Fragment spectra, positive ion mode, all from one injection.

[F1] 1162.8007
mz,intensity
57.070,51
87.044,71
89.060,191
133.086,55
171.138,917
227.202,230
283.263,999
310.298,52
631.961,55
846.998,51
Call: By mass alone: 171.138 C10H19O2+, 89.060 C4H9O2+, 87.044 C4H7O2+, 57.070 C4H9+. Often a marker: 89.060 (polyethylene glycol unit); isomers are possible. Observed at 9.4 min.

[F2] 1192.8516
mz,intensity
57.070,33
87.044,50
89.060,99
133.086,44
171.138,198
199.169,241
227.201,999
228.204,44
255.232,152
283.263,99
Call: By mass alone: 171.138 C10H19O2+, 89.060 C4H9O2+. Observed at 9.4 min.

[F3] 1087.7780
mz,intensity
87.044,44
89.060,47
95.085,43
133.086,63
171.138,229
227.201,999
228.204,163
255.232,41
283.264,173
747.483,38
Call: By mass alone: 171.138 C10H19O2+. Observed at 9.4 min.

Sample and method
MS platform: Q Exactive
Method: C18 RP-UHPLC Q Exactive positive
Run type: blank
Study: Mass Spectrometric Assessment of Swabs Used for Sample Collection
